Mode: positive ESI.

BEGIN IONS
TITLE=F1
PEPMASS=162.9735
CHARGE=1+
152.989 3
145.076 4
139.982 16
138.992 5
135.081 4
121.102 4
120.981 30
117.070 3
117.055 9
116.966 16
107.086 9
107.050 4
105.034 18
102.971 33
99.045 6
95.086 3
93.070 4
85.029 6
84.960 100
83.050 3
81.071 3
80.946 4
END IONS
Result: Likely calcium adduct ion: CaC3H7O3S+. RT = 361 s

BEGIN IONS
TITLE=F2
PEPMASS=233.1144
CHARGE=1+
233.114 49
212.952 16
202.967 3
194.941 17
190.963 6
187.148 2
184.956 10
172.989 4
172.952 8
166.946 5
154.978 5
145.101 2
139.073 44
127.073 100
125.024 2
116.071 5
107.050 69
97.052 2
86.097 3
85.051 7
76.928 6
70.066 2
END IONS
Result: Fragments with one fitting formula: 116.071 C5H10NO2+, 107.050 C7H7O+. RT = 431 s

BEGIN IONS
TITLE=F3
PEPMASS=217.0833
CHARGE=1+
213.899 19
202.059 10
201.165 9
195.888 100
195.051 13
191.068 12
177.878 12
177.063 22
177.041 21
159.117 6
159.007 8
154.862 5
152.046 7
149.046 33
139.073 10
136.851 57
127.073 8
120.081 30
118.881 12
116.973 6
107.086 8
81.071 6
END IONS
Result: Fragments with one fitting formula: 152.046 C6H6N3O2+, 107.086 C8H11+, 81.071 C6H9+. RT = 435 s

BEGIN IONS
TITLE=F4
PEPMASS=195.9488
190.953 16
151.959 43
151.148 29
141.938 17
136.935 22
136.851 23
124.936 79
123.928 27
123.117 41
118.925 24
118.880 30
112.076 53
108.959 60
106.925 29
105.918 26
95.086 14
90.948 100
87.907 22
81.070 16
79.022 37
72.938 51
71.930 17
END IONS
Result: Reads as inorganic or metal-containing ion. RT = 424 s

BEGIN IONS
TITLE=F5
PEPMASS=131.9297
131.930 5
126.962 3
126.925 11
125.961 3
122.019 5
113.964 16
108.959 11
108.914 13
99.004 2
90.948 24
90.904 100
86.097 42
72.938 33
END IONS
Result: Reads as inorganic or metal-containing ion. RT = 378 s

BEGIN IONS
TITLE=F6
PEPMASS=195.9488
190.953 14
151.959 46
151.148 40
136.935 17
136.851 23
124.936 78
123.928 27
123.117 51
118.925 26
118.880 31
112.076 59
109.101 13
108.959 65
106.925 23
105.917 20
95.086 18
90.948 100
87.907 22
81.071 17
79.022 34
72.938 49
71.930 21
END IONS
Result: Reads as inorganic or metal-containing ion. RT = 400 s

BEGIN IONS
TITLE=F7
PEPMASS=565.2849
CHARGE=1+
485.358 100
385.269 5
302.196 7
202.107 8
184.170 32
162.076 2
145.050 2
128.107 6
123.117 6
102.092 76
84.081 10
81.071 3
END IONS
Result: Fragments with one fitting formula: 128.107 C7H14NO+, 102.092 C5H12NO+, 84.081 C5H10N+. RT = 441 s

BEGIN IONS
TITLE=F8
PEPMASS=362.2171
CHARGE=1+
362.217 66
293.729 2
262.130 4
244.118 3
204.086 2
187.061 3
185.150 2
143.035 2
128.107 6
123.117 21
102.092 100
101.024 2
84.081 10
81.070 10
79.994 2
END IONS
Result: Formula candidates: C17H32NO7+ 0.89. If C17H32NO7+: assigned ions: 262.130 C11H20NO6+, 123.117 C9H15+, 81.070 C6H9+. RT = 426 s

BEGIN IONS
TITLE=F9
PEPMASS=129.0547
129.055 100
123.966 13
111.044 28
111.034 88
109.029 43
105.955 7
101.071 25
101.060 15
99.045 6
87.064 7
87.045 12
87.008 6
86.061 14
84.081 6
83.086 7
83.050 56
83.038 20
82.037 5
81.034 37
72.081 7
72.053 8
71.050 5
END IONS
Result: Fragment formulas: 83.050 C5H7O+, 81.034 C5H5O+. C6H9O3+; most likely C6H8O3 as [M+H]+. No structure assigned. RT = 323 s

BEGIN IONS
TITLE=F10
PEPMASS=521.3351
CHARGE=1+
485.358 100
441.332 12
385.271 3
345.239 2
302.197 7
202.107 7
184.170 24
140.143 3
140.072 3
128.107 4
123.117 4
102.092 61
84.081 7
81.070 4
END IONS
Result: Fragments with one fitting formula: 102.092 C5H12NO+, 84.081 C5H10N+. RT = 443 s

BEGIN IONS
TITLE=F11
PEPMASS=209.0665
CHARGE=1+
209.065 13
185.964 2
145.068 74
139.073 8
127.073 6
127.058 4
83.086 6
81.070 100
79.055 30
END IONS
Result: Fragment formulas: 145.068 C7H13OS+, 81.070 C6H9+, 79.055 C6H7+. C8H17O2S2+; most likely C8H16O2S2 as [M+H]+. No structure assigned. RT = 439 s

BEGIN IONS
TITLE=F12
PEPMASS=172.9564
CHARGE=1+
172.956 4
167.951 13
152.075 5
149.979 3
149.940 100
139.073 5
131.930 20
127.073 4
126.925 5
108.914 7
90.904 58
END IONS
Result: Reads as inorganic or metal-containing ion. RT = 435 s

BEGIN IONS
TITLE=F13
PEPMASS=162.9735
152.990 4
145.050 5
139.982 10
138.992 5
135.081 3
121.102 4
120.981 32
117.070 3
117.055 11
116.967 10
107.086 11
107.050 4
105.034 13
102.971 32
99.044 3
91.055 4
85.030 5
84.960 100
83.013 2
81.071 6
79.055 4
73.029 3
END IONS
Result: Likely calcium adduct ion: CaC3H7O3S+. RT = 337 s

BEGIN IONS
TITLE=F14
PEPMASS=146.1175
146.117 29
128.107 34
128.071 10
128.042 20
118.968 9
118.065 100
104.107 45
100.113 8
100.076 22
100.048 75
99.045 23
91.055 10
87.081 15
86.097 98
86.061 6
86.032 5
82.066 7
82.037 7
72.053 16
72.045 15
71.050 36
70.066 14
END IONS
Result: Peaks explained: 128.107 C7H14NO+, 104.107 C5H14NO+, 86.097 C5H12N+, 71.050 C4H7O+. The ion is C7H16NO2+. RT = 358 s

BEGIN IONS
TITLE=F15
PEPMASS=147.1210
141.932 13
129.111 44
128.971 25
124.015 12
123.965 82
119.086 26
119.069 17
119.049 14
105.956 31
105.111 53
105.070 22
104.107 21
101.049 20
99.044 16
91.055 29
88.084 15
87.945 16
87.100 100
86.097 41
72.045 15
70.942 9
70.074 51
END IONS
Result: Losses from the precursor: H2O to 129.111, C2H2O to 105.111, C2H4O2 to 87.100. RT = 376 s

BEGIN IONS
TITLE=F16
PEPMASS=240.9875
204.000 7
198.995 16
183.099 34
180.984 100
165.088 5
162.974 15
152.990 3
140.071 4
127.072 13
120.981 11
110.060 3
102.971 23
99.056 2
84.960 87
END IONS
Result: Reads as inorganic or metal-containing ion. RT = 324 s

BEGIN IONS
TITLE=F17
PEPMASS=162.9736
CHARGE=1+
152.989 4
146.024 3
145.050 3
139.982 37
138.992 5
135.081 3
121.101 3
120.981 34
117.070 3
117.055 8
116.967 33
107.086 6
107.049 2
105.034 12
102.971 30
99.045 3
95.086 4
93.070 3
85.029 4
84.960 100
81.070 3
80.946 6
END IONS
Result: Likely calcium adduct ion: CaC3H7O3S+. RT = 411 s

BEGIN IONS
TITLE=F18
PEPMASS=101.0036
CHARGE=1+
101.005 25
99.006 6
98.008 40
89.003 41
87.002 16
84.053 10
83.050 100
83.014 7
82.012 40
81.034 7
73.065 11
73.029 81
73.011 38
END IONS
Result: No confident match or formula. RT = 414 s

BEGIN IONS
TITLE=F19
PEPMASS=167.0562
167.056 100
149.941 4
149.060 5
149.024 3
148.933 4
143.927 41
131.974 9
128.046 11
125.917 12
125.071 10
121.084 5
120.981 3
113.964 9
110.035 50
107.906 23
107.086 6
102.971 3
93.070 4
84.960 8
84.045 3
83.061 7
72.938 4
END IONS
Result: Assigned ions: 128.046 C4H6N3O2+, 110.035 C4H4N3O+. C6H7N4O2+; most likely C6H6N4O2 as [M+H]+. No structure assigned. RT = 358 s

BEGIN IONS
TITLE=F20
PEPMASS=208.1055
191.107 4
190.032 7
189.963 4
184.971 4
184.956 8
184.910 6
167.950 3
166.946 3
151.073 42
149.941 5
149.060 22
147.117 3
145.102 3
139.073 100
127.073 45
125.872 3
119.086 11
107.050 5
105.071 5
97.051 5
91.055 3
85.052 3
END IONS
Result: No annotation. RT = 423 s

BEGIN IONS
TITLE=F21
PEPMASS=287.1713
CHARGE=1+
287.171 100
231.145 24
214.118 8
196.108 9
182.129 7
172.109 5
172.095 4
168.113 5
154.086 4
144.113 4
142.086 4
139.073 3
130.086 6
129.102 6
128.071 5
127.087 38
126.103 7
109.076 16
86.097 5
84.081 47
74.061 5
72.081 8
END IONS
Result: Assigned ions: 127.087 C6H11N2O+, 84.081 C5H10N+. C12H23N4O4+; most likely C12H22N4O4 as [M+H]+. No structure assigned. Class: Carboxylic acids and derivatives. RT = 437 s

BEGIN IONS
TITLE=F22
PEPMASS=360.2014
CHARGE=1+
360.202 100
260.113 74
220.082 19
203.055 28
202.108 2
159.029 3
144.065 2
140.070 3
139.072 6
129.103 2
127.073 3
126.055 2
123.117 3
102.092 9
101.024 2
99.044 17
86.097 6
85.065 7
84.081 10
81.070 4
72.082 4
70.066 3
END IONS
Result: Tentative composition C17H30NO7+. The call may need more than this one scan. RT = 444 s

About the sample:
Study organism: Streptomyces
Instrument: Q Exactive
Extract: methanol
Data set: Comparative genomics metabolomics analysis of Streptomyces species
